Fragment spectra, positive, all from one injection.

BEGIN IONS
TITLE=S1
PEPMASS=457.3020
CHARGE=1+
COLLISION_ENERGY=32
55.0544 9 C4H7+
70.0287 7 C3H4NO+
70.0652 20 C4H8N+
72.0809 83 C4H10N+
73.0840 10
84.0444 66 C4H6NO+
84.0808 25 C5H10N+
85.0479 7
86.0966 46 C5H12N+
101.0704 13 C4H9N2O+
102.0547 41 C4H8NO2+
110.0711 20 C5H8N3+
116.0707 87 C5H10NO2+
118.0861 9 C5H12NO2+
129.0667 7 C5H9N2O2+
129.1023 41 C6H13N2O+
130.0481 7
147.0753 6
229.1548 100 C11H21N2O3+
240.1377 9 C16H18NO+
267.0567 10
279.1413 7
324.1702 7
337.1524 7
342.6532 7
355.1624 17
356.1666 10
392.1862 21
398.1630 27
398.6664 9
407.1756 8
439.1858 9
439.6911 9
447.7038 79
448.1986 35
448.7026 8
END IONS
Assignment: Ion formula probably C22H41N4O6+. The spectrum may be mixed. tR 283 s.

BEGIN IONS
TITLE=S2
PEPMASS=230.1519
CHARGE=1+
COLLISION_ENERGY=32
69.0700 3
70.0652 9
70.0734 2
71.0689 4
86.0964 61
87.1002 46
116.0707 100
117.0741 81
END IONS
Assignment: By mass alone: 116.0707 C5H10NO2+, 86.0964 C5H12N+, 70.0652 C4H8N+. Possible markers: 86.0964 (leucine or isoleucine immonium). The spectrum may be mixed. tR 283 s.

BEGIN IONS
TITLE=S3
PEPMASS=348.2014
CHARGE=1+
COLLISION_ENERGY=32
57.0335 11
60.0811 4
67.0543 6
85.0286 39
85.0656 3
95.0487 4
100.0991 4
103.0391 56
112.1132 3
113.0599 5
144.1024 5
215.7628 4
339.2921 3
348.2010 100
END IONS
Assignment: By mass alone: 144.1024 C7H14NO2+, 113.0599 C6H9O2+, 103.0391 C4H7O3+, 95.0487 C6H7O+, 85.0286 C4H5O2+, 67.0543 C5H7+, 60.0811 C3H10N+, 57.0335 C3H5O+. Possible markers: 85.0286 (the acylcarnitine marker). tR 284 s.

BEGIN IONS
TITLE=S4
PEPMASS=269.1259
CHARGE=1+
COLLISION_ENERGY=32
58.0655 5 C3H8N+
81.0701 10 C6H9+
84.0809 7 C5H10N+
99.0804 5 C6H11O+
112.1121 10 C7H14N+
129.1380 3
182.0578 54 C10H9NNaO+
210.0526 100 C11H9NNaO2+
260.2135 3
260.7090 14
261.2114 3
269.1258 44 C14H18N2NaO2+ (precursor)
END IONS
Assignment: Likely Hypaphorine, C[N+](C)(C)C(Cc1c[nH]c2ccccc12)C(=O)O or a close isomer (C14H18N2O2, [M+Na]+). The spectrum may be mixed. tR 286 s.
Ranked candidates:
  Hypaphorine, C[N+](C)(C)C(Cc1c[nH]c2ccccc12)C(=O)O as [M+Na]+ 41%
  3-(1H-indol-3-yl)-2-(propylamino)propanoic acid, CCCNC(Cc1c[nH]c2ccccc12)C(=O)O as [M+Na]+ 22%
  3-(1H-indol-3-yl)-2-(propan-2-ylamino)propanoic acid, CC(C)NC(Cc1c[nH]c2ccccc12)C(=O)O as [M+Na]+ 5%
  other 32%

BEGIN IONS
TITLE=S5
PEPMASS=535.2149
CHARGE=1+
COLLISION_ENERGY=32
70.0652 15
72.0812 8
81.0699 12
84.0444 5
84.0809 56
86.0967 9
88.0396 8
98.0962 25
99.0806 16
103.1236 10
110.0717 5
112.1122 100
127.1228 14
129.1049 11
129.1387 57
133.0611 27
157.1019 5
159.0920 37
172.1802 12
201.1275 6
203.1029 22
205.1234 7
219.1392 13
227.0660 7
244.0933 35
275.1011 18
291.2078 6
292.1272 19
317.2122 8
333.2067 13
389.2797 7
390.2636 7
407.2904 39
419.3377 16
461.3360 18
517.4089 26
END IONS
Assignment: By mass alone: 159.0920 C10H11N2+, 129.1387 C7H17N2+, 127.1228 C7H15N2+, 112.1122 C7H14N+, 110.0717 C5H8N3+, 99.0806 C6H11O+, 98.0962 C6H12N+, 88.0396 C3H6NO2+, 86.0967 C5H12N+, 84.0809 C5H10N+, 84.0444 C4H6NO+, 81.0699 C6H9+, 72.0812 C4H10N+, 70.0652 C4H8N+. Possible markers: 159.0920 (tryptophan immonium), 84.0809 (lysine or pipecolate immonium), 70.0652 (proline immonium). Candidate ion formulas, none certain: C23H31N6O9+ 0.10. The spectrum may be mixed. tR 286 s.

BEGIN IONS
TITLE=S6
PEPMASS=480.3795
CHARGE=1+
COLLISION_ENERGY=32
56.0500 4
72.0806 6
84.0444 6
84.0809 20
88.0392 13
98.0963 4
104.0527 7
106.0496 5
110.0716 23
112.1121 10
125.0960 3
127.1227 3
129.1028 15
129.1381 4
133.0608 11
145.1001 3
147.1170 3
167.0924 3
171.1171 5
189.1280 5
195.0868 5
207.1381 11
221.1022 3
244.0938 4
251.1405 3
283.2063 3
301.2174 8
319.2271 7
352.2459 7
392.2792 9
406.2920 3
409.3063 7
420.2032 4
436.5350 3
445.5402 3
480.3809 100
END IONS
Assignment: By mass alone: 171.1171 C13H15+, 147.1170 C11H15+, 129.1028 C6H13N2O+, 127.1227 C7H15N2+, 125.0960 C8H13O+, 112.1121 C7H14N+, 110.0716 C5H8N3+, 106.0496 C3H8NO3+, 98.0963 C6H12N+, 88.0392 C3H6NO2+, 84.0809 C5H10N+, 84.0444 C4H6NO+, 72.0806 C4H10N+, 56.0500 C3H6N+. Possible markers: 110.0716 (histidine immonium), 84.0809 (lysine or pipecolate immonium), 84.0444 (glutamate or glutamine fragment). Candidate ion formulas, none certain: C27H50N3O4+ 0.49. tR 287 s.

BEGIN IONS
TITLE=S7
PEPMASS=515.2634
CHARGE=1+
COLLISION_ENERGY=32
182.0578 24 C10H9NNaO+
210.0527 57 C11H9NNaO2+
269.1261 100 C14H18N2NaO2+
269.1765 2
515.2651 3 C28H36N4NaO4+ (precursor)
END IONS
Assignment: Ion formula probably C28H36N4NaO4+. tR 288 s.

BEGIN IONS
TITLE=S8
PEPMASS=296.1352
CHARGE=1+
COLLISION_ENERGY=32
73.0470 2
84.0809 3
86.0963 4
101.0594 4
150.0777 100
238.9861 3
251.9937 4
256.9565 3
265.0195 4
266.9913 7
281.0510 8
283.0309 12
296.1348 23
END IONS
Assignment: Neutral losses: C6H10O4 to 150.0777. By mass alone: 150.0777 C6H8N5+. Candidate ion formulas, none certain: C12H18N5O4+ 0.47. tR 288 s.

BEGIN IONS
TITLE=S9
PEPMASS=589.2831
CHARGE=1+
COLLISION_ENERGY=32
70.0652 100 C4H8N+
72.0806 32 C4H10N+
84.0444 57 C4H6NO+
84.0803 89 C5H10N+
85.0481 24
86.0964 44 C5H12N+
102.0545 25 C4H8NO2+
110.0713 98 C5H8N3+
129.1017 92 C6H13N2O+
289.0073 26
359.1397 25
473.2531 41
589.2833 29 C24H41N6O11+ (precursor)
END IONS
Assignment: Likely formula C24H40N6O11 ([M+H]+, ion C24H41N6O11+). Class: Carboxylic acids and derivatives. This scan alone may not settle the call. tR 289 s.

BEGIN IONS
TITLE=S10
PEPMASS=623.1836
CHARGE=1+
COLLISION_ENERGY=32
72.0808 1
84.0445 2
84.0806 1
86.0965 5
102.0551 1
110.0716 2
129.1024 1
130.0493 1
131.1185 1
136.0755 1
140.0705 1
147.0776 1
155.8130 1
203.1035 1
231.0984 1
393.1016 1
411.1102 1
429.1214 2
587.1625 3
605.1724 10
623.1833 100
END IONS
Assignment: Neutral losses: H2O to 605.1724. By mass alone: 140.0705 C7H10NO2+, 136.0755 C8H10NO+, 131.1185 C6H15N2O+, 129.1024 C6H13N2O+, 110.0716 C5H8N3+, 102.0551 C4H8NO2+, 86.0965 C5H12N+, 84.0806 C5H10N+, 84.0445 C4H6NO+, 72.0808 C4H10N+. Possible markers: 110.0716 (histidine immonium), 86.0965 (leucine or isoleucine immonium), 84.0445 (glutamate or glutamine fragment). Candidate ion formulas, none certain: C26H31N4O14+ 0.21. The spectrum may be mixed. tR 291 s.

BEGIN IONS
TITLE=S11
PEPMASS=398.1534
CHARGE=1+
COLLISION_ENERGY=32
52.9500 5
84.0808 9 C5H10N+
86.0963 7 C5H12N+
110.0709 11 C5H8N3+
129.1016 5 C6H13N2O+
170.0428 8 C5H9NNaO4+
267.0624 7
283.1285 17 C13H19N2O5+
285.0692 54 C9H14N2NaO7+
398.1560 100 C15H25N3NaO8+ (precursor)
END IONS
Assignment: Likely formula C15H25N3O8 ([M+Na]+, ion C15H25N3NaO8+). Class: Polypeptides. This scan alone may not settle the call. tR 292 s.

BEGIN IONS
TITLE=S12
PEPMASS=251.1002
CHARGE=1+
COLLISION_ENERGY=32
138.0527 100 C5H9NNaO2+
152.0322 6 C5H7NNaO3+
154.0841 61 C6H13NNaO2+
188.9714 3
206.9812 4
218.9801 3
236.9933 3
END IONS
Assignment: Likely formula C10H16N2O4 ([M+Na]+, ion C10H16N2NaO4+). Class: Carboxylic acids and derivatives. The spectrum may be mixed. tR 292 s.

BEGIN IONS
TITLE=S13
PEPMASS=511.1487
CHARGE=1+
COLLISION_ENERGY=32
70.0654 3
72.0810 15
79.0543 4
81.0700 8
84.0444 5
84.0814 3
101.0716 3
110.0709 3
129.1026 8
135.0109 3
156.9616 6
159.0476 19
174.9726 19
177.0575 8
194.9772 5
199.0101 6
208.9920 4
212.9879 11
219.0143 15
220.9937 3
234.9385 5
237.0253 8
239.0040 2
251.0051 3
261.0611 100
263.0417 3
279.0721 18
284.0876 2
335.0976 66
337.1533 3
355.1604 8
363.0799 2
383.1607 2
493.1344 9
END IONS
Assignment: By mass alone: 129.1026 C6H13N2O+, 81.0700 C6H9+, 72.0810 C4H10N+. tR 292 s.

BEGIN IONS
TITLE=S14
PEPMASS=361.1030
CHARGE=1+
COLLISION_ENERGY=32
84.0445 4 C4H6NO+
84.0803 2
86.0968 5
110.0714 3
185.0711 100 C11H9N2O+
361.1039 25 C17H17N2O7+ (precursor)
END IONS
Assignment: Ion formula probably C17H17N2O7+. The spectrum may be mixed. tR 295 s.
Ranked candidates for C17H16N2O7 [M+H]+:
  O=C(O)C1OC(Oc2ccc3ccc4[nH]cnc4c3c2)C(O)C(O)C1O (in silico) 9%
  O=C(O)C1OC(Oc2ccc3c(c2)Cc2ccnnc2-3)C(O)C(O)C1O (in silico) 5%
  other 86%

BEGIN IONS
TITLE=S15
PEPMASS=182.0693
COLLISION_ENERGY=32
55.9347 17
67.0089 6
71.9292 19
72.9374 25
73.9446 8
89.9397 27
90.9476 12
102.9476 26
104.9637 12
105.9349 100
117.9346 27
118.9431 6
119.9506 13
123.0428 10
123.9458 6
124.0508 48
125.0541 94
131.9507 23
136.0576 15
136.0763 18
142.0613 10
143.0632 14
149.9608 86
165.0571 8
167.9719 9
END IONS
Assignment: By mass alone: 136.0763 C8H10NO+, 124.0508 C5H6N3O+. Possible markers: 136.0763 (tyrosine immonium). The spectrum may be mixed. tR 296 s.

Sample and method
Source: Homo sapiens
Mass spectrometer: Thermo Q Exactive HF-X Orbitrap
This injection: clinical group: low semen quality; birth outcome: Not-live birth; material: seminal plasma; chromatography: Reversed phase; Acquity UPLC HSS T3 C18 (100 x 2.1mm, 1.8um); seminal quality: LSQ
Dataset: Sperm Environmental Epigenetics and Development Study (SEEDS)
